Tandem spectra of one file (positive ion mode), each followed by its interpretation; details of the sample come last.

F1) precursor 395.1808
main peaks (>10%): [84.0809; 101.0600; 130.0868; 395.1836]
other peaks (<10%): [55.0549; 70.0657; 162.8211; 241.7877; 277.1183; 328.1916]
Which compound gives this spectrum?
Ranked ion formulas (unconfirmed): C19H27N2O7+ (score 0.67, explains 69%). The first would be C19H26N2O7 as [M+H]+. Assuming C19H27N2O7+: assigned ions: 277.1183 C14H17N2O4+, 130.0868 C6H12NO2+, 101.0600 C5H9O2+, 84.0809 C5H10N+, 70.0657 C4H8N+, 55.0549 C4H7+. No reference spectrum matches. RT 0.5 min.

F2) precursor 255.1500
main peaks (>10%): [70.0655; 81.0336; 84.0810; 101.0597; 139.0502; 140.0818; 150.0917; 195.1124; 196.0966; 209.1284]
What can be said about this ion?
Small ions: 150.0917 C9H12NO+, 84.0810 C5H10N+, 81.0336 C5H5O+, 70.0655 C4H8N+. Often a marker: 84.0810 (lysine or pipecolate immonium), 70.0655 (proline immonium); isomers are possible. No confident formula. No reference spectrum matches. RT 0.5 min.

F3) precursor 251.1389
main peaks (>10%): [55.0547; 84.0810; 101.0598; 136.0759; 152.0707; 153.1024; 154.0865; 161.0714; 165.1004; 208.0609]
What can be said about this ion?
Best ion formula, uncertain: C13H19N2O3+. This ion alone may not settle the call. Estimated probability 0.72. RT 0.5 min.
Annotated peaks: 161.0714 = C9H9N2O+ (loss of C4H10O2); 154.0865 = C8H12NO2+ (loss of C5H7NO); 153.1024 = C8H13N2O+ (loss of C5H6O2); 152.0707 = C8H10NO2+ (loss of C5H9NO); 136.0759 = C8H10NO+ (loss of C5H9NO2); 101.0598 = C5H9O2+ (loss of C8H10N2O); 84.0810 = C5H10N+ (loss of C8H9NO3); 55.0547 = C4H7+ (loss of C9H12N2O3)

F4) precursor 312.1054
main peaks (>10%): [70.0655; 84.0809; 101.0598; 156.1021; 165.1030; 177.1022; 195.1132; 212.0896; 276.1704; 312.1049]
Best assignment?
Ion C12H19NNaO7+, likely [M+Na]+ of C12H19NO7; structure open. Class: Carboxylic acids and derivatives. This scan alone may not settle the call. Estimated probability 0.89. RT 0.5 min.
Annotated peaks: 312.1049 = precursor; 212.0896 = C8H15NNaO4+ (loss of C4H4O3); 156.1021 = C8H14NO2+ (loss of C4H5NaO5); 101.0598 = C5H9O2+; 84.0809 = C5H10N+; 70.0655 = C4H8N+
Candidates for C12H19NO7 [M+Na]+, with the chance of each: 12% O=C(O)CCCCCC(NC(=O)CCC(=O)O)C(=O)O (in silico); 88% none of these

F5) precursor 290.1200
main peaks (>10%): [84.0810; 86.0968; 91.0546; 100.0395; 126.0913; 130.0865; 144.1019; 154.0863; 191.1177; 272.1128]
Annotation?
Small ions: 154.0863 C8H12NO2+, 144.1019 C7H14NO2+, 130.0865 C6H12NO2+, 126.0913 C7H12NO+, 100.0395 C4H6NO2+, 91.0546 C7H7+, 86.0968 C5H12N+, 84.0810 C5H10N+. Often a marker: 91.0546 (benzyl or tropylium), 86.0968 (leucine or isoleucine immonium), 84.0810 (lysine or pipecolate immonium); isomers are possible. No confident formula. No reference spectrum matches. RT 0.5 min.

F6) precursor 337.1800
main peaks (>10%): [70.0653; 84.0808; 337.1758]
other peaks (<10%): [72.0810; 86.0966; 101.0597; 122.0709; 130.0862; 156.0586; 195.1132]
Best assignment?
Small ions: 130.0862 C6H12NO2+, 122.0709 C6H8N3+, 101.0597 C5H9O2+, 86.0966 C5H12N+, 84.0808 C5H10N+, 72.0810 C4H10N+, 70.0653 C4H8N+. Often a marker: 86.0966 (leucine or isoleucine immonium), 84.0808 (lysine or pipecolate immonium), 70.0653 (proline immonium); isomers are possible. No confident formula. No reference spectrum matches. RT 0.5 min.

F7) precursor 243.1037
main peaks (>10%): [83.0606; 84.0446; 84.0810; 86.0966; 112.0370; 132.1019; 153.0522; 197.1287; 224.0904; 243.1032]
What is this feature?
No confident formula. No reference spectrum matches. RT 0.6 min.

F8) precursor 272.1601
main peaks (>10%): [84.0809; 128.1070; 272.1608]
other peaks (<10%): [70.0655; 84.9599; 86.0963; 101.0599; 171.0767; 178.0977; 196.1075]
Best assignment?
Best ion formula, uncertain: C12H22N3O4+. This ion alone may not settle the call. Estimated probability 0.65. RT 0.6 min.
Annotated peaks: 272.1608 = precursor; 196.1075 = C9H14N3O2+ (loss of C3H8O2); 178.0977 = C9H12N3O+ (loss of C3H10O3); 171.0767 = C7H11N2O3+ (loss of C5H11NO); 128.1070 = C7H14NO+ (loss of C5H8N2O3); 101.0599 = C5H9O2+ (loss of C7H13N3O2); 86.0963 = C5H12N+ (loss of C7H10N2O4); 84.0809 = C5H10N+ (loss of C7H12N2O4); 70.0655 = C4H8N+

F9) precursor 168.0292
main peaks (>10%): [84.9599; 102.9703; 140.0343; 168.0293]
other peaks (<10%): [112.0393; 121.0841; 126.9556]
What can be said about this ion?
Tentatively 2,6-Pyridinedicarboxylic acid, O=C(O)c1cccc(C(=O)O)n1 or a related isomer (C7H5NO4, [M+H]+). Class: Pyridines and derivatives. Estimated probability 0.53. RT 0.6 min.
Annotated peaks: 168.0293 = precursor; 140.0343 = C6H6NO3+ (loss of CO); 112.0393 = C5H6NO2+ (loss of C2O2)
Candidates for C7H5NO4 [M+H]+, with the chance of each: 48% 2,6-Pyridinedicarboxylic acid, O=C(O)c1cccc(C(=O)O)n1; 6% Lutidinic acid, O=C(O)c1ccnc(C(=O)O)c1; 3% 6-formyl-4-oxo-1H-pyridine-2-carboxylic acid, O=Cc1cc(=O)cc(C(=O)O)[nH]1; 3% 6-formyl-5-hydroxypyridine-2-carboxylic acid, O=Cc1nc(C(=O)O)ccc1O; 40% none of these

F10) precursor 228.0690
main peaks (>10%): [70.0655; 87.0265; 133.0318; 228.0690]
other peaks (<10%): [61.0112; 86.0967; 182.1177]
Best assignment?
Best ion formula, uncertain: C10H14NO3S+. Estimated probability 0.70. RT 0.7 min.
Annotated peaks: 228.0690 = precursor; 133.0318 = C5H9O2S+ (loss of C5H5NO); 87.0265 = C4H7S+ (loss of C6H7NO3); 70.0655 = C4H8N+ (loss of C6H6O3S); 61.0112 = C2H5S+ (loss of C8H9NO3)
Candidates for C10H14NO3S [M]+, with the chance of each: 17% CSCCC(C(=O)O)[n+]1cccc(O)c1 (in silico); 83% none of these

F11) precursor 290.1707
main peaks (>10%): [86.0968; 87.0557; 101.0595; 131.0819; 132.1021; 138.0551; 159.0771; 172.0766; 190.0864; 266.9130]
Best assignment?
Best ion formula, uncertain: C12H24N3O5+. Estimated probability 0.55. RT 0.7 min.
Annotated peaks: 190.0864 = C11H12NO2+ (loss of CH12N2O3); 172.0766 = C11H10NO+ (loss of CH14N2O4); 159.0771 = C6H11N2O3+ (loss of C6H13NO2); 138.0551 = C7H8NO2+ (loss of C5H16N2O3); 132.1021 = C6H14NO2+ (loss of C6H10N2O3); 131.0819 = C5H11N2O2+ (loss of C7H13NO3); 101.0595 = C5H9O2+ (loss of C7H15N3O3); 87.0557 = C3H7N2O+; 86.0968 = C5H12N+
Candidates for C12H23N3O5 [M+H]+, with the chance of each: 10% Ser-Ala-Ile, CCC(C)C(NC(=O)C(C)NC(=O)C(N)CO)C(=O)O; 9% Ser-Ala-Leu, CC(C)CC(NC(=O)C(C)NC(=O)C(N)CO)C(=O)O; 8% Ala-Ser-Ile, CCC(C)C(NC(=O)C(CO)NC(=O)C(C)N)C(=O)O; 73% none of these

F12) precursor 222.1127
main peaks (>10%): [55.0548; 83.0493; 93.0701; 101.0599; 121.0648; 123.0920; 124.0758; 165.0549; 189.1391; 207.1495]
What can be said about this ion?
Ion formula C12H16NO3+; adduct and structure open. This scan alone may not settle the call. Estimated probability 0.92. RT 0.8 min.
Annotated peaks: 165.0549 = C9H9O3+ (loss of C3H7N); 124.0758 = C7H10NO+ (loss of C5H6O2); 121.0648 = C8H9O+ (loss of C4H7NO2); 101.0599 = C5H9O2+ (loss of C7H7NO); 93.0701 = C7H9+ (loss of C5H7NO3); 83.0493 = C5H7O+ (loss of C7H9NO2); 55.0548 = C4H7+ (loss of C8H9NO3)

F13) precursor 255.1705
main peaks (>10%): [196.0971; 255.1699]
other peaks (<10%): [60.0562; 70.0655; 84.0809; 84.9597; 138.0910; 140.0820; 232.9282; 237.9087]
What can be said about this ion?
Best ion formula, uncertain: C13H23N2O3+. This scan alone may not settle the call. Estimated probability 0.73. RT 0.8 min.
Annotated peaks: 255.1699 = precursor; 196.0971 = C10H14NO3+ (loss of C3H9N); 138.0910 = C8H12NO+ (loss of C5H11NO2); 84.0809 = C5H10N+ (loss of C8H13NO3); 70.0655 = C4H8N+ (loss of C9H15NO3)

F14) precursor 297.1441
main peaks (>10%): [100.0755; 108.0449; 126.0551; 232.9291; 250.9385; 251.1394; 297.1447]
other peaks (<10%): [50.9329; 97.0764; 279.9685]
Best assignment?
Best ion formula, uncertain: C14H21N2O5+. Estimated probability 0.66. RT 1.3 min.
Annotated peaks: 297.1447 = precursor; 251.1394 = C13H19N2O3+ (loss of CH2O2); 126.0551 = C6H8NO2+ (loss of C8H13NO3); 108.0449 = C6H6NO+ (loss of C8H15NO4); 100.0755 = C5H10NO+ (loss of C9H11NO4); 97.0764 = C5H9N2+

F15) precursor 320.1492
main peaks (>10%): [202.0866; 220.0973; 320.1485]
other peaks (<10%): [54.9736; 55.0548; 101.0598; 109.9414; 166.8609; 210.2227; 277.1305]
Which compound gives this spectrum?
Best ion formula, uncertain: C17H22NO5+. Estimated probability 0.60. RT 2.0 min.
Annotated peaks: 320.1485 = precursor; 277.1305 = C15H19NO4+•; 220.0973 = C12H14NO3+ (loss of C5H8O2); 202.0866 = C12H12NO2+ (loss of C5H10O3); 101.0598 = C5H9O2+; 55.0548 = C4H7+

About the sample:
Sample origin: Rattus norvegicus
Instrument: Q Exactive
Preparation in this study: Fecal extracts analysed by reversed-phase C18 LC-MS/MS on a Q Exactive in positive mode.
Treatment: control diet
Material: feces
Study: ONR Primary - Rat - fecal
